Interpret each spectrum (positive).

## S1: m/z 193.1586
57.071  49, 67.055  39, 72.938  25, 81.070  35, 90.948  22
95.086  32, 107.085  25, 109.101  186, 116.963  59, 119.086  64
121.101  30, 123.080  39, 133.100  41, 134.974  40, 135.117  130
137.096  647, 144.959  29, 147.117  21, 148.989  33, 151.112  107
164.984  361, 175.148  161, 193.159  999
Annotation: Likely formula C13H20O ([M+H]+, ion C13H21O+). (p = 0.84). RT = 499 s.
Candidates for C13H20O [M+H]+, with the chance of each: 0.19 beta-ionone, CC(=O)C=CC1=C(C)CCCC1(C)C | 0.04 3,5,5-trimethyl-6-(2-methylprop-1-enyl)cyclohex-3-en-1-one, CC(C)=CC1C(=O)CC(C)=CC1(C)C | 0.77 none of these
Peak assignments: 193.159: precursor | 175.148: C13H19+ (loss of H2O) | 151.112: C10H15O+ (loss of C3H6) | 137.096: C9H13O+ (loss of C4H8) | 135.117: C10H15+ (loss of C3H6O) | 133.100: C10H13+ (loss of C3H8O) | 123.080: C8H11O+ (loss of C5H10) | 121.101: C9H13+ (loss of C4H8O) | 119.086: C9H11+ (loss of C4H10O) | 109.101: C8H13+ (loss of C5H8O) | 95.086: C7H11+ (loss of C6H10O) | 81.070: C6H9+ | 67.055: C5H7+ | 57.071: C4H9+

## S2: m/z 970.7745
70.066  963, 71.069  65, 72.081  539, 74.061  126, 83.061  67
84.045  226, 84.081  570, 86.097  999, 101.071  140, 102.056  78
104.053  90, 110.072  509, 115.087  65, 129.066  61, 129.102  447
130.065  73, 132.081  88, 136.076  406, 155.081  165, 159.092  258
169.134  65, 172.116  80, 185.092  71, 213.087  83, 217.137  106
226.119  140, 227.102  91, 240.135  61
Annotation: Fragments with one fitting formula: 169.134 C9H17N2O+, 159.092 C10H11N2+, 155.081 C7H11N2O2+, 136.076 C8H10NO+, 132.081 C9H10N+, 130.065 C9H8N+, 129.102 C6H13N2O+, 129.066 C5H9N2O2+, 115.087 C5H11N2O+, 110.072 C5H8N3+, 102.056 C4H8NO2+, 101.071 C4H9N2O+, 86.097 C5H12N+, 84.081 C5H10N+, 84.045 C4H6NO+, 83.061 C4H7N2+, 72.081 C4H10N+, 70.066 C4H8N+. No confident formula. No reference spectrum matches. RT = 507 s

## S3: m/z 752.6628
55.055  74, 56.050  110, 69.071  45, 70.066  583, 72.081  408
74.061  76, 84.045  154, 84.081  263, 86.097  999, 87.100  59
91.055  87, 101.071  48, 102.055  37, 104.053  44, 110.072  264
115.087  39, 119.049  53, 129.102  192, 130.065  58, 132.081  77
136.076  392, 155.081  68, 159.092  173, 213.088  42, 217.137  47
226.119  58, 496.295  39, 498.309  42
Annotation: Fragments with one fitting formula: 159.092 C10H11N2+, 136.076 C8H10NO+, 132.081 C9H10N+, 130.065 C9H8N+, 129.102 C6H13N2O+, 110.072 C5H8N3+, 91.055 C7H7+, 86.097 C5H12N+, 84.081 C5H10N+, 84.045 C4H6NO+, 72.081 C4H10N+, 70.066 C4H8N+. No confident formula. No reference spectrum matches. RT = 548 s

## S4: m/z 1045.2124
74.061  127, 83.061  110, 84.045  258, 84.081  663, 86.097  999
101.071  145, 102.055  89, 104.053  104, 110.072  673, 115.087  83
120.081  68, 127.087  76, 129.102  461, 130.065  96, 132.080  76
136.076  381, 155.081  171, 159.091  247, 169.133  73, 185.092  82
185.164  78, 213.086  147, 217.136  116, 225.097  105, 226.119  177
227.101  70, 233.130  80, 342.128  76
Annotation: Fragments with one fitting formula: 155.081 C7H11N2O2+, 136.076 C8H10NO+, 130.065 C9H8N+, 129.102 C6H13N2O+, 127.087 C6H11N2O+, 120.081 C8H10N+, 115.087 C5H11N2O+, 110.072 C5H8N3+, 102.055 C4H8NO2+, 101.071 C4H9N2O+, 86.097 C5H12N+, 84.081 C5H10N+, 84.045 C4H6NO+, 83.061 C4H7N2+, 74.061 C3H8NO+. No confident formula. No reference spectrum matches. RT = 550 s

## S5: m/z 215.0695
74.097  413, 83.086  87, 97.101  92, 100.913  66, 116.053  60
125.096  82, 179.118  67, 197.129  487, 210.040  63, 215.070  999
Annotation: Fragments with one fitting formula: 74.097 C4H12N+. No confident formula. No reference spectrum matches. RT = 565 s

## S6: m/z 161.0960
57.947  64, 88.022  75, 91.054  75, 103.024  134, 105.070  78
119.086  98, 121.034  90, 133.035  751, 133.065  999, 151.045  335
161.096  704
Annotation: The ion is C11H13O+. RT = 542 s

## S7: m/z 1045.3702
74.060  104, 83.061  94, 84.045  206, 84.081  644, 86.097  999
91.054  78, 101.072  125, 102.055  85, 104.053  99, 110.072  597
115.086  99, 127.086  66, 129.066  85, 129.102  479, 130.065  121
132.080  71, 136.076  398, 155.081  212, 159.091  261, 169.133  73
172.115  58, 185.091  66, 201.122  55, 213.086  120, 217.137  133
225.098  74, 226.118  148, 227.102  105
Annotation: Fragments with one fitting formula: 136.076 C8H10NO+, 130.065 C9H8N+, 129.102 C6H13N2O+, 129.066 C5H9N2O2+, 127.086 C6H11N2O+, 115.086 C5H11N2O+, 110.072 C5H8N3+, 102.055 C4H8NO2+, 101.072 C4H9N2O+, 91.054 C7H7+, 86.097 C5H12N+, 84.081 C5H10N+, 84.045 C4H6NO+, 83.061 C4H7N2+, 74.060 C3H8NO+. No confident formula. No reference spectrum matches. RT = 521 s

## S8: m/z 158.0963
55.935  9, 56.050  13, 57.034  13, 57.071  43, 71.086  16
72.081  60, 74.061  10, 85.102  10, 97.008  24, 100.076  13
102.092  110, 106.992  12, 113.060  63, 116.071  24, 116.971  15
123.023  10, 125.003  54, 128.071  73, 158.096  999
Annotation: No confident formula. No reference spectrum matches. RT = 530 s

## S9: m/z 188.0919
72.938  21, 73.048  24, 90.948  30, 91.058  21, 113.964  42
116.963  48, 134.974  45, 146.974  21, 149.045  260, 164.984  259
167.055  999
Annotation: Likely siloxane background ion. (p = 0.95). RT = 518 s

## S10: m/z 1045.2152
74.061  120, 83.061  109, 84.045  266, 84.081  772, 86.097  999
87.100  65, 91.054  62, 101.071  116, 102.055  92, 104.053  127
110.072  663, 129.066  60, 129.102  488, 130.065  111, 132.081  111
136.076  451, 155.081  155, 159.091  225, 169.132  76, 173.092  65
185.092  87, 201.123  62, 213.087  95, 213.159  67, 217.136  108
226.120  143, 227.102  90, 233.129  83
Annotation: Fragments with one fitting formula: 173.092 C7H13N2O3+, 136.076 C8H10NO+, 132.081 C9H10N+, 130.065 C9H8N+, 129.102 C6H13N2O+, 129.066 C5H9N2O2+, 110.072 C5H8N3+, 102.055 C4H8NO2+, 101.071 C4H9N2O+, 91.054 C7H7+, 86.097 C5H12N+, 84.081 C5H10N+, 84.045 C4H6NO+, 83.061 C4H7N2+, 74.061 C3H8NO+. No confident formula. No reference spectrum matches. RT = 506 s

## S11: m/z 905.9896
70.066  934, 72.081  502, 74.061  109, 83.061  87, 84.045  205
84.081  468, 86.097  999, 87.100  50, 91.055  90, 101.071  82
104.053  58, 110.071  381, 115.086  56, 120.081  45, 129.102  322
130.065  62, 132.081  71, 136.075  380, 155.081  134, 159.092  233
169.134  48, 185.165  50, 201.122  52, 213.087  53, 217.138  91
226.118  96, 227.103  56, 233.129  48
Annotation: Fragments with one fitting formula: 159.092 C10H11N2+, 155.081 C7H11N2O2+, 136.075 C8H10NO+, 132.081 C9H10N+, 130.065 C9H8N+, 129.102 C6H13N2O+, 115.086 C5H11N2O+, 110.071 C5H8N3+, 101.071 C4H9N2O+, 91.055 C7H7+, 86.097 C5H12N+, 84.081 C5H10N+, 84.045 C4H6NO+, 83.061 C4H7N2+, 74.061 C3H8NO+, 72.081 C4H10N+, 70.066 C4H8N+. No confident formula. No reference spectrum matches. RT = 554 s

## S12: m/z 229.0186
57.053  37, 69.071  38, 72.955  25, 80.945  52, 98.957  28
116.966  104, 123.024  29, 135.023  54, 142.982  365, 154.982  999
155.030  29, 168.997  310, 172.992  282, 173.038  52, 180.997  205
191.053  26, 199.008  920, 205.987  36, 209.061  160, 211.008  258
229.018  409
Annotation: Precursor loses H2O to 211.008, CH2O to 199.008, C2H4O2 to 168.997. No confident formula. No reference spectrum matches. RT = 568 s

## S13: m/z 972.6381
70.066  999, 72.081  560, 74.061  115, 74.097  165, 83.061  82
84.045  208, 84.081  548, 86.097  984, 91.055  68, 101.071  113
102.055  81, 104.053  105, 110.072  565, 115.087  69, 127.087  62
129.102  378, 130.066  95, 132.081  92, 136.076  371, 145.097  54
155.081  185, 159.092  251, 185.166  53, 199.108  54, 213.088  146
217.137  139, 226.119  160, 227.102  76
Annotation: Fragments with one fitting formula: 159.092 C10H11N2+, 155.081 C7H11N2O2+, 145.097 C6H13N2O2+, 136.076 C8H10NO+, 132.081 C9H10N+, 130.066 C9H8N+, 129.102 C6H13N2O+, 127.087 C6H11N2O+, 115.087 C5H11N2O+, 110.072 C5H8N3+, 102.055 C4H8NO2+, 101.071 C4H9N2O+, 91.055 C7H7+, 86.097 C5H12N+, 84.081 C5H10N+, 84.045 C4H6NO+, 83.061 C4H7N2+, 74.097 C4H12N+, 74.061 C3H8NO+, 72.081 C4H10N+, 70.066 C4H8N+. No confident formula. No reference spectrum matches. RT = 564 s

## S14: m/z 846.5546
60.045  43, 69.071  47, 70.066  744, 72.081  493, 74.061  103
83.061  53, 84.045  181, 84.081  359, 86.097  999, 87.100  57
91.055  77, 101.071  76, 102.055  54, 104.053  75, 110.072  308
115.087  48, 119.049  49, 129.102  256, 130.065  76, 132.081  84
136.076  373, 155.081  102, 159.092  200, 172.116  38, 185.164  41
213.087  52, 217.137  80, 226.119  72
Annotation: Fragments with one fitting formula: 159.092 C10H11N2+, 155.081 C7H11N2O2+, 136.076 C8H10NO+, 132.081 C9H10N+, 130.065 C9H8N+, 129.102 C6H13N2O+, 110.072 C5H8N3+, 102.055 C4H8NO2+, 101.071 C4H9N2O+, 91.055 C7H7+, 86.097 C5H12N+, 84.081 C5H10N+, 84.045 C4H6NO+, 83.061 C4H7N2+, 74.061 C3H8NO+, 72.081 C4H10N+, 70.066 C4H8N+. No confident formula. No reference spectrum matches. RT = 550 s

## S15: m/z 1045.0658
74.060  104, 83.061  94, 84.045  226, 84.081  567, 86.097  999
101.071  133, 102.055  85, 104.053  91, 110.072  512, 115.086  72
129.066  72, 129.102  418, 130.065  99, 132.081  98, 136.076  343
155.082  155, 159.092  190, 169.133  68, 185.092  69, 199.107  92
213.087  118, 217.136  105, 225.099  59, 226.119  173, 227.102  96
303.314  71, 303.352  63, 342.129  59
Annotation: Fragments with one fitting formula: 169.133 C9H17N2O+, 159.092 C10H11N2+, 155.082 C7H11N2O2+, 136.076 C8H10NO+, 132.081 C9H10N+, 130.065 C9H8N+, 129.102 C6H13N2O+, 129.066 C5H9N2O2+, 115.086 C5H11N2O+, 110.072 C5H8N3+, 102.055 C4H8NO2+, 101.071 C4H9N2O+, 86.097 C5H12N+, 84.081 C5H10N+, 84.045 C4H6NO+, 83.061 C4H7N2+, 74.060 C3H8NO+. No confident formula. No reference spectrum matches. RT = 554 s

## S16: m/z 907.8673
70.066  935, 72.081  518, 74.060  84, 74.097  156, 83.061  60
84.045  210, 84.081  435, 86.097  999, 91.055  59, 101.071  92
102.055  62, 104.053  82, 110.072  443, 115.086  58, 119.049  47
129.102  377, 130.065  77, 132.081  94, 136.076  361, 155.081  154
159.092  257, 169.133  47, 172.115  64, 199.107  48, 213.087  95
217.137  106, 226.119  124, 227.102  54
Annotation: Fragments with one fitting formula: 159.092 C10H11N2+, 155.081 C7H11N2O2+, 136.076 C8H10NO+, 132.081 C9H10N+, 130.065 C9H8N+, 129.102 C6H13N2O+, 115.086 C5H11N2O+, 110.072 C5H8N3+, 102.055 C4H8NO2+, 101.071 C4H9N2O+, 91.055 C7H7+, 86.097 C5H12N+, 84.081 C5H10N+, 84.045 C4H6NO+, 83.061 C4H7N2+, 74.097 C4H12N+, 74.060 C3H8NO+, 72.081 C4H10N+, 70.066 C4H8N+. No confident formula. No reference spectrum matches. RT = 530 s

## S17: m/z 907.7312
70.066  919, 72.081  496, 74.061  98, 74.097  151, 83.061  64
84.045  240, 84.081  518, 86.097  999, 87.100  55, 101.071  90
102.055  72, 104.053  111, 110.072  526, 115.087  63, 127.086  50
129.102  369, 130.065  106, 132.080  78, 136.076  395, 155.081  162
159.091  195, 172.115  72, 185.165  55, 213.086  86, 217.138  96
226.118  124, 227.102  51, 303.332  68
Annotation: Fragments with one fitting formula: 159.091 C10H11N2+, 136.076 C8H10NO+, 130.065 C9H8N+, 129.102 C6H13N2O+, 115.087 C5H11N2O+, 110.072 C5H8N3+, 102.055 C4H8NO2+, 101.071 C4H9N2O+, 86.097 C5H12N+, 84.081 C5H10N+, 84.045 C4H6NO+, 83.061 C4H7N2+, 74.097 C4H12N+, 72.081 C4H10N+, 70.066 C4H8N+. No confident formula. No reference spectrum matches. RT = 518 s

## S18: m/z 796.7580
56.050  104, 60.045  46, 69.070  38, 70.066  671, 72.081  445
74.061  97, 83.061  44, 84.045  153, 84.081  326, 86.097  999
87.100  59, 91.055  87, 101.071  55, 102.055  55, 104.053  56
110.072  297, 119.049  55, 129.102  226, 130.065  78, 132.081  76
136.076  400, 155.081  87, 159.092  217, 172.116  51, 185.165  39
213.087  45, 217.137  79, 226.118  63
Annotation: Fragments with one fitting formula: 159.092 C10H11N2+, 155.081 C7H11N2O2+, 136.076 C8H10NO+, 132.081 C9H10N+, 130.065 C9H8N+, 129.102 C6H13N2O+, 110.072 C5H8N3+, 102.055 C4H8NO2+, 101.071 C4H9N2O+, 91.055 C7H7+, 86.097 C5H12N+, 84.081 C5H10N+, 84.045 C4H6NO+, 74.061 C3H8NO+, 72.081 C4H10N+, 70.066 C4H8N+. No confident formula. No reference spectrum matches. RT = 547 s

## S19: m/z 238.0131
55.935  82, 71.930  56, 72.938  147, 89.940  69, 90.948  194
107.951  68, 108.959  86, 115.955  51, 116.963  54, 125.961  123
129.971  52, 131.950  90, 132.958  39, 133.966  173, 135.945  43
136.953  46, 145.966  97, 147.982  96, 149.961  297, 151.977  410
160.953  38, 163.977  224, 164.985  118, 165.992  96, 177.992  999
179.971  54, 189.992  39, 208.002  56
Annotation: Likely inorganic or metal-containing ion. (p = 0.80). RT = 500 s

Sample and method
Source: Synechococcus elongatus
Instrument: Q Exactive HF
Preparation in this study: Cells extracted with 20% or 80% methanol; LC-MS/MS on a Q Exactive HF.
Sample metadata: strain: PCC 7942; genotype: cutA deletion; extract: 20% methanol
Study: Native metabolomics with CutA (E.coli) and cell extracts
Keywords: Native metabolomics, CutA
MassIVE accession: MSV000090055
